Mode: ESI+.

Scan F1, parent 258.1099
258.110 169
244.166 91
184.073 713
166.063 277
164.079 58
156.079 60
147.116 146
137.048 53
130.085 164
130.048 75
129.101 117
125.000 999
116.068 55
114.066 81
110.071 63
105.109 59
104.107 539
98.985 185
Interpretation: Composition C8H21NO6P+; not identified further. A better scan would help confirm this. RT 0.3 min.
Fragment ions: 258.110: C8H21NO6P+ (precursor) | 184.073: C5H15NO4P+ (loss of C3H6O2) | 130.085: C6H12NO2+ | 130.048: C5H8NO3+ | 125.000: C2H6O4P+ | 104.107: C5H14NO+

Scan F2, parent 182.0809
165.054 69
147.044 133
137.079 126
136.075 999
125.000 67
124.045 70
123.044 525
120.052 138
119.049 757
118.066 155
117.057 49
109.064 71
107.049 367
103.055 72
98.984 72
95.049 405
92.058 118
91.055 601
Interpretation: [M+H]+ of C9H11NO3, probably Tyrosine, NC(Cc1ccc(O)cc1)C(=O)O. Class: Carboxylic acids and derivatives. RT 0.4 min.
Chance of each structure for C9H11NO3 [M+H]+: Tyrosine, NC(Cc1ccc(O)cc1)C(=O)O 88% | something else 12%
Fragment ions: 165.054: C9H9O3+ (loss of NH3) | 147.044: C9H7O2+ (loss of H2O + NH3) | 136.075: C8H10NO+ tyrosine immonium | 123.044: C7H7O2+ (loss of C2H5NO) | 119.049: C8H7O+ (loss of CH5NO2) | 109.064: C7H9O+ from *Cc1ccc(O)cc1 | 107.049: C7H7O+ hydroxybenzyl | 95.049: C6H7O+ from *c1ccc(O)cc1 | 91.055: C7H7+ benzyl/tropylium

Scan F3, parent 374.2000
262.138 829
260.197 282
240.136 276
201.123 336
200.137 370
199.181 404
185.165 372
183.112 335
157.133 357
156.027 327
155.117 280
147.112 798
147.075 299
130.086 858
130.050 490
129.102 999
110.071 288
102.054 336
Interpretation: Low-mass fragments fit 157.133 C8H17N2O+, 155.117 C8H15N2O+, 147.112 C6H15N2O2+, 147.075 C5H11N2O3+, 130.086 C6H12NO2+, 130.050 C5H8NO3+, 110.071 C5H8N3+, 102.054 C4H8NO2+. Commonly read as 110.071 (histidine immonium), though other structures fit. Formula: undetermined. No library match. RT 0.4 min.

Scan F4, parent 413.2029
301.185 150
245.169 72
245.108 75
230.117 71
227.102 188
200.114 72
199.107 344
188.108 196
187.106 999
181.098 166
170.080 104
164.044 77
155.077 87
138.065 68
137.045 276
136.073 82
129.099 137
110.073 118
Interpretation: Low-mass fragments fit 138.065 C6H8N3O+, 137.045 C5H5N4O+. Formula: undetermined. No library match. RT 0.4 min.

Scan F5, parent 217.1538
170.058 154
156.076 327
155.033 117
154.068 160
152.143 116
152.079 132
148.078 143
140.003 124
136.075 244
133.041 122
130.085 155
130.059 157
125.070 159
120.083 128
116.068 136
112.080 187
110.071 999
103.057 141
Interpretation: Low-mass fragments fit 152.143 C10H18N+. Formula: undetermined. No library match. RT 0.5 min.

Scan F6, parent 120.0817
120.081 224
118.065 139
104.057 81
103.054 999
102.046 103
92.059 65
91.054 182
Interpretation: Precursor loses NH3 to 103.054. Low-mass fragments fit 103.054 C8H7+, 91.054 C7H7+. Commonly read as 91.054 (benzyl or tropylium), though other structures fit. Formula: undetermined. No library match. RT 0.5 min.

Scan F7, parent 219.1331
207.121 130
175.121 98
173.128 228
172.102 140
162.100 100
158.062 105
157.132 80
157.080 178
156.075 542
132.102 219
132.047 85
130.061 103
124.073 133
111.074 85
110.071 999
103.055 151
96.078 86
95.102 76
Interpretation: Tentative composition C9H19N2O4+. Much of the strong signal is not assigned to this ion. RT 0.6 min.

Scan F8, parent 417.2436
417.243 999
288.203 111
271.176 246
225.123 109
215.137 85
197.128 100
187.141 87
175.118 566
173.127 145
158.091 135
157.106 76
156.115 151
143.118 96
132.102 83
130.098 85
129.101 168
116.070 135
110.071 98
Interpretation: Tentative composition C17H33N6O6+. RT 0.8 min.
Fragment ions: 417.243: C17H33N6O6+ (precursor) | 271.176: C12H23N4O3+ | 225.123: C11H17N2O3+ | 215.137: C10H19N2O3+ | 197.128: C10H17N2O2+ | 175.118: C6H15N4O2+ | 173.127: C8H17N2O2+ | 158.091: C6H12N3O2+ | 143.118: C7H15N2O+ | 132.102: C6H14NO2+ | 116.070: C5H10NO2+ | 110.071: C5H8N3+

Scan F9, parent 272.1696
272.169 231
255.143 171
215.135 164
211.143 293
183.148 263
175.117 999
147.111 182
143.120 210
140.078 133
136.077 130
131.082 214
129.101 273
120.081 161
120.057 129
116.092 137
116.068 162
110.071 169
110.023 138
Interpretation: Precursor loses NH3 to 255.143. Low-mass fragments fit 110.071 C5H8N3+. Commonly read as 110.071 (histidine immonium), though other structures fit. Formula: undetermined. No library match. RT 0.8 min.

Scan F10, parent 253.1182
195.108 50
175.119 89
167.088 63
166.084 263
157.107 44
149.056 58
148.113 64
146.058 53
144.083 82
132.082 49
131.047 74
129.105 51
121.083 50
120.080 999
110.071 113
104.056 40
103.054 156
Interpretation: [M+H]+ of C12H16N2O4; a weak lead is Ser-phe, NC(CO)C(=O)NC(Cc1ccccc1)C(=O)O or something close to it. Class: Carboxylic acids and derivatives. RT 0.8 min.
Chance of each structure for C12H16N2O4 [M+H]+: Ser-phe, NC(CO)C(=O)NC(Cc1ccccc1)C(=O)O 63% | something else 37%
Fragment ions: 103.054: C8H7+

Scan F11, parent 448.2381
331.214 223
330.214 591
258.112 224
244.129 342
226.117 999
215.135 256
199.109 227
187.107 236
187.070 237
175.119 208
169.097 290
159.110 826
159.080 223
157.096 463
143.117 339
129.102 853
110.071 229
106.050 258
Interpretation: Low-mass fragments fit 169.097 C8H13N2O2+, 157.096 C7H13N2O2+, 143.117 C7H15N2O+, 106.050 C3H8NO3+. Formula: undetermined. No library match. RT 0.8 min.

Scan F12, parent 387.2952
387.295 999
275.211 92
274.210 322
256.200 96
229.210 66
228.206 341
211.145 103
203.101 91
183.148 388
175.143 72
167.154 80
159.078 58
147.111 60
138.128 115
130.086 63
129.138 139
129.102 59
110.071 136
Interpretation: Low-mass fragments fit 167.154 C10H19N2+, 130.086 C6H12NO2+, 129.138 C7H17N2+. Tentative formulas, best first: C19H39N4O4+, score 0.25. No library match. RT 0.8 min.

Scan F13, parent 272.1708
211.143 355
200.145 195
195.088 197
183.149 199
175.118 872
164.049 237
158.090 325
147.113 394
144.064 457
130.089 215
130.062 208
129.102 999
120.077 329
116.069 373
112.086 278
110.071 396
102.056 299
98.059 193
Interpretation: Tentative composition C11H22N5O3+. The call may need more than this one scan. RT 0.9 min.

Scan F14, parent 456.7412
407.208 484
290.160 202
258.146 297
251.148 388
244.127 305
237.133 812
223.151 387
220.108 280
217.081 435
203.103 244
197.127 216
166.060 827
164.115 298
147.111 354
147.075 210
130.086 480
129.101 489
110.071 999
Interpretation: Low-mass fragments fit 130.086 C6H12NO2+, 110.071 C5H8N3+. Commonly read as 110.071 (histidine immonium), though other structures fit. Formula: undetermined. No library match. RT 0.9 min.

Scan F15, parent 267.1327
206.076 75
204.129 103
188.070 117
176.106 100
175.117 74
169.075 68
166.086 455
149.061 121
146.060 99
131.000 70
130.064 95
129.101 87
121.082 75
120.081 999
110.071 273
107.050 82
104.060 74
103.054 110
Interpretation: Tentative composition C13H19N2O4+. Class: Carboxylic acids and derivatives. RT 1.0 min.
Fragment ions: 188.070: C11H10NO2+ (loss of C2H9NO2) | 176.106: C11H14NO+ (loss of C2H5NO3) | 169.075: C11H9N2+ (loss of C2H10O4) | 166.086: C9H12NO2+ | 146.060: C9H8NO+ | 130.064: C9H8N+ | 103.054: C8H7+

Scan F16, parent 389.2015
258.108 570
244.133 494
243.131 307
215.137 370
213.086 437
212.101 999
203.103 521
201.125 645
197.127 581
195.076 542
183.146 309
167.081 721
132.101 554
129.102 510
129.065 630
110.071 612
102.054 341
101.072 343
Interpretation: Tentative composition C16H29N4O7+. RT 1.0 min.
Fragment ions: 258.108: C10H16N3O5+ | 213.086: C9H13N2O4+ | 212.101: C9H14N3O3+ | 203.103: C8H15N2O4+ | 201.125: C12H15N3+• | 197.127: C10H17N2O2+ | 195.076: C9H11N2O3+ | 167.081: C8H11N2O2+ | 132.101: C6H14NO2+ | 129.065: C5H9N2O2+ | 110.071: C5H8N3+ | 102.054: C4H8NO2+

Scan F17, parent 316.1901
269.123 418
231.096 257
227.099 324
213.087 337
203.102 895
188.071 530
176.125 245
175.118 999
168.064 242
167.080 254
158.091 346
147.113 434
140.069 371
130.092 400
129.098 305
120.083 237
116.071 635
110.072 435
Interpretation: Tentative composition C19H26NO3+. Much of the strong signal is not assigned to this ion. RT 1.0 min.

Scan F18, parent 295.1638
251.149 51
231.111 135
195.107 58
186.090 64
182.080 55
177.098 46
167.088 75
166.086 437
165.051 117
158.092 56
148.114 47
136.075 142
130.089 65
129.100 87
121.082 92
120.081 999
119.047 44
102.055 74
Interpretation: Tentative composition C15H23N2O4+. RT 1.1 min.
Chance of each structure for C15H22N2O4 [M+H]+: H-Leu-Tyr-OH, CC(C)CC(N)C(=O)NC(Cc1ccc(O)cc1)C(=O)O 7% | 2-(6-aminohexanoylamino)-3-(4-hydroxyphenyl)propanoic acid, NCCCCCC(=O)NC(Cc1ccc(O)cc1)C(=O)O 6% | something else 87%
Fragment ions: 231.111: C13H15N2O2+ (loss of C2H8O2) | 186.090: C12H12NO+ | 182.080: C9H12NO3+ | 166.086: C9H12NO2+ | 136.075: C8H10NO+ | 102.055: C4H8NO2+

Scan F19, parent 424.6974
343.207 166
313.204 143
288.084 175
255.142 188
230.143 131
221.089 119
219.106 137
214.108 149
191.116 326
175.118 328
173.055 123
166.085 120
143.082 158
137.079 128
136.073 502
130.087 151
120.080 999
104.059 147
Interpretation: Low-mass fragments fit 173.055 C6H9N2O4+. Formula: undetermined. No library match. RT 1.1 min.

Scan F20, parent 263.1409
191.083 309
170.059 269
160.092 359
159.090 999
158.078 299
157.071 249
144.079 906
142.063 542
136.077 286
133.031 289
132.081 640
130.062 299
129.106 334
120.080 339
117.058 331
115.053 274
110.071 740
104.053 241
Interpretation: Low-mass fragments fit 115.053 C9H7+. Formula: undetermined. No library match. RT 1.1 min.

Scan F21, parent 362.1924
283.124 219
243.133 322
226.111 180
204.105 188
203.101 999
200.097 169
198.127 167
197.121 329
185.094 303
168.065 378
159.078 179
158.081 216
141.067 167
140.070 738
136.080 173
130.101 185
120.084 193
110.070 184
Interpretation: Tentative composition C15H28N3O7+. A better scan would help confirm this. RT 1.2 min.

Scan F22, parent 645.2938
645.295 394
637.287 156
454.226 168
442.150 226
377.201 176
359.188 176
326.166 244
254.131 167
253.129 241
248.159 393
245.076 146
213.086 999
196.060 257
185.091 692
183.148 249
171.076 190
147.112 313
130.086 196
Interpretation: Low-mass fragments fit 171.076 C7H11N2O3+, 147.112 C6H15N2O2+. Formula: undetermined. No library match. RT 1.3 min.

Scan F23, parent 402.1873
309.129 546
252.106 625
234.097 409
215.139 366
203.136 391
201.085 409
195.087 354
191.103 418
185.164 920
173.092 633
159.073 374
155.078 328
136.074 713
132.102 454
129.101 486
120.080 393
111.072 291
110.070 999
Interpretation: Low-mass fragments fit 173.092 C7H13N2O3+. Formula: undetermined. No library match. RT 1.3 min.

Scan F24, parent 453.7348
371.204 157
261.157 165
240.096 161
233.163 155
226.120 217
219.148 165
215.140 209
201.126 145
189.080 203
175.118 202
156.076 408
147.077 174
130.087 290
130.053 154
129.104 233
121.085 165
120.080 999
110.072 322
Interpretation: Low-mass fragments fit 156.076 C6H10N3O2+. Formula: undetermined. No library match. RT 1.3 min.

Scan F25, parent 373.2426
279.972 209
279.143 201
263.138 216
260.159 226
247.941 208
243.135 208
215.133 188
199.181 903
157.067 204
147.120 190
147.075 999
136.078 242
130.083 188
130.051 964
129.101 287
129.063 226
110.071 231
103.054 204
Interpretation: Low-mass fragments fit 147.075 C5H11N2O3+, 110.071 C5H8N3+, 103.054 C8H7+. Commonly read as 110.071 (histidine immonium), though other structures fit. Formula: undetermined. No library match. RT 1.3 min.

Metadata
Organism: Mus musculus
Acquired on: maXis
Preparation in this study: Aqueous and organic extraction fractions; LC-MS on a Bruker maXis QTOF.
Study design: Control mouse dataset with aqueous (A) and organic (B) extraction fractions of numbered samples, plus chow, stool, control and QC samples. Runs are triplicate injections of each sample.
Extract: aqueous
Project: Mouse dataset
